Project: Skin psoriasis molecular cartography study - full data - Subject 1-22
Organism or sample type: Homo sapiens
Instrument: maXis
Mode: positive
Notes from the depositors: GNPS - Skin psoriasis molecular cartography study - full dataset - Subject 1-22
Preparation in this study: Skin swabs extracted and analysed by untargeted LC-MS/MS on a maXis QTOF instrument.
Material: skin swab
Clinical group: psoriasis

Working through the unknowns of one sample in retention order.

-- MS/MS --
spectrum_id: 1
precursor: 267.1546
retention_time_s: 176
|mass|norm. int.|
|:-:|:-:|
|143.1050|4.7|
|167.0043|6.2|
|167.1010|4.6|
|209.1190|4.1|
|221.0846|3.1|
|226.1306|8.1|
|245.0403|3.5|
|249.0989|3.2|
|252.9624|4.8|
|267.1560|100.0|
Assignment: Tentative composition C13H24NaO4+. This scan alone may not settle the call.

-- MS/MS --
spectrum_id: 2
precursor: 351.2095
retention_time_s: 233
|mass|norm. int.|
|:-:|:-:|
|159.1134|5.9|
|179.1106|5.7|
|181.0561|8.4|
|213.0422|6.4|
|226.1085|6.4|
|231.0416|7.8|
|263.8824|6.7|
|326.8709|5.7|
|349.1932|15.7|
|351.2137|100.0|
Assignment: No confident formula. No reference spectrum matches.

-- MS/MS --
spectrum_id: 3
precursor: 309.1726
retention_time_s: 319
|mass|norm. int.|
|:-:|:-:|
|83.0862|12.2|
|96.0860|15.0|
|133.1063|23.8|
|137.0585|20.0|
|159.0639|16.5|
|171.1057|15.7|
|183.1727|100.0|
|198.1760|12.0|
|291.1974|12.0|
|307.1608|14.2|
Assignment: Likely formula C14H28O5S ([M+H]+, ion C14H29O5S+).

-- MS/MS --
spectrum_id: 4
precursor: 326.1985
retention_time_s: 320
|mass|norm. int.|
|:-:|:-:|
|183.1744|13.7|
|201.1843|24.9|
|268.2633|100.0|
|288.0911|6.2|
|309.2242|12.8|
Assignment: Tentative composition C14H32NO5S+. This ion alone may not settle the call. Some main peaks are unassigned, so the spectrum may be mixed.

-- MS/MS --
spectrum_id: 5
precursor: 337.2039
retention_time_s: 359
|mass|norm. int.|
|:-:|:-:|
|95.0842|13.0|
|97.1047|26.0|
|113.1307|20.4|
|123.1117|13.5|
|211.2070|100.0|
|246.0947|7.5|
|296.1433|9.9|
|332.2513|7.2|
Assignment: Likely formula C16H32O5S ([M+H]+, ion C16H33O5S+). This ion alone may not settle the call.
Peak formulas, by exact mass: 211.2070 C14H27O+; 95.0842 C7H11+

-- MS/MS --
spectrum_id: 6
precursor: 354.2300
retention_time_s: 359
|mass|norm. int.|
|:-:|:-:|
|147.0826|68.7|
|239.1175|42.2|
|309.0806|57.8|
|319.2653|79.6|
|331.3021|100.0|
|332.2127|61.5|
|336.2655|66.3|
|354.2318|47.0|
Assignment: Tentative composition C16H36NO5S+. This ion alone may not settle the call.

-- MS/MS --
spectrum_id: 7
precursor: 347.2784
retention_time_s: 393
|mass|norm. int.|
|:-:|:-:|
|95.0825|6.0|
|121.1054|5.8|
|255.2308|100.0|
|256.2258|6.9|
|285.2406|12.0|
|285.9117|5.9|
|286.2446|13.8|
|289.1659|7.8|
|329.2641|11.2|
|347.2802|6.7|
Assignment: Tentatively the lipid MG 16:0;O (C19H38O5, [M+H]+).
Peak formulas, by exact mass: 347.2802 C19H39O5+ precursor; 285.2406 C17H33O3+ (loss of C2H6O2); 255.2308 C16H31O2+ (loss of C3H8O3)

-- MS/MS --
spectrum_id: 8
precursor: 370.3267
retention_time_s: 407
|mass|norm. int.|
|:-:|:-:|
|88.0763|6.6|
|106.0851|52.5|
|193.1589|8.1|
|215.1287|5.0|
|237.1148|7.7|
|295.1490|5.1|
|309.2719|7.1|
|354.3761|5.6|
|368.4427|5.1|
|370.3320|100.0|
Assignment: Small ions: 106.0851 C4H12NO2+, 88.0763 C4H10NO+. No confident formula. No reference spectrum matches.

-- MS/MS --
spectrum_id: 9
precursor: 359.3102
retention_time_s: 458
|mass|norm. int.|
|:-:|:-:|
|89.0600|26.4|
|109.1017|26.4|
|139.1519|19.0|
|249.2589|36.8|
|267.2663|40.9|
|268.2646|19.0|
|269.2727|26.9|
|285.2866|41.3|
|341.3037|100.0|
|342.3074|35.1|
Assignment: Small ions: 109.1017 C8H13+, 89.0600 C4H9O2+. Often a marker: 89.0600 (polyethylene glycol unit); isomers are possible. No confident formula. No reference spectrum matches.
